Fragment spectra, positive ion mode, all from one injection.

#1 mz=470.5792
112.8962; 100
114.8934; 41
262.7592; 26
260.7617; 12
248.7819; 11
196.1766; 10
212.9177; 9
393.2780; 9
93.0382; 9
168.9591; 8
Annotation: Reads as inorganic or metal-containing ion. Confidence 0.80. RT 1377 s. Energy setting: 35.

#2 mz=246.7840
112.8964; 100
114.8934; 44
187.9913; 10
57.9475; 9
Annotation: Reads as inorganic or metal-containing ion. This scan alone may not settle the call. Confidence 0.78. RT 1377 s. Energy setting: 35.

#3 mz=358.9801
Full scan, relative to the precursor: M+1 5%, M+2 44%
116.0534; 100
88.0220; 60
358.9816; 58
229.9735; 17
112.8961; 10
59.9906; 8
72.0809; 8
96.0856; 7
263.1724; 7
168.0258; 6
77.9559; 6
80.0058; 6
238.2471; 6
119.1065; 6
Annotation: Likely aluminium adduct ion: AlC15H8O7S+. Confidence 0.62. RT 1376 s. Energy setting: 35.

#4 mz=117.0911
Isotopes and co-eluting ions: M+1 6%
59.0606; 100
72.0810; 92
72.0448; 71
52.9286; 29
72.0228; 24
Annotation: The ion is C6H13O2+. May be an in-source fragment. Some main peaks are unassigned, so the spectrum may be mixed. RT 1377 s. Energy setting: 35.

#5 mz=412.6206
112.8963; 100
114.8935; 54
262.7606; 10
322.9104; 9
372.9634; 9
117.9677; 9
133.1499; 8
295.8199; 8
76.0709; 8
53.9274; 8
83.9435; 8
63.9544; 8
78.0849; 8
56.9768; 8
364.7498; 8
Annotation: Reads as inorganic or metal-containing ion. This scan alone may not settle the call. Confidence 0.78. RT 1377 s. Energy setting: 35.

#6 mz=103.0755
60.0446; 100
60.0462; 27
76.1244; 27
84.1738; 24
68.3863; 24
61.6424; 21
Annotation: Tentative composition C5H11O2+. Some main peaks are unassigned, so the spectrum may be mixed. RT 1377 s. Energy setting: 35.

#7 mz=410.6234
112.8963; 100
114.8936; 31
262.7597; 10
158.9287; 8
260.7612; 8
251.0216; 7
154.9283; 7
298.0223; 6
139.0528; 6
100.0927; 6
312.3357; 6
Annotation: Reads as inorganic or metal-containing ion. This scan alone may not settle the call. Confidence 0.78. RT 1376 s. Energy setting: 35.

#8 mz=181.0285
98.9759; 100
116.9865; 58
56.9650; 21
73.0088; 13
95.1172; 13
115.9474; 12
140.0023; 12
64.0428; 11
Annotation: Reads as inorganic or metal-containing ion. Confidence 0.80. RT 1378 s. Energy setting: 35.

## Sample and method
Sample origin: Vibrio cholerae
Acquired on: Thermo Fusion Orbitrap
Study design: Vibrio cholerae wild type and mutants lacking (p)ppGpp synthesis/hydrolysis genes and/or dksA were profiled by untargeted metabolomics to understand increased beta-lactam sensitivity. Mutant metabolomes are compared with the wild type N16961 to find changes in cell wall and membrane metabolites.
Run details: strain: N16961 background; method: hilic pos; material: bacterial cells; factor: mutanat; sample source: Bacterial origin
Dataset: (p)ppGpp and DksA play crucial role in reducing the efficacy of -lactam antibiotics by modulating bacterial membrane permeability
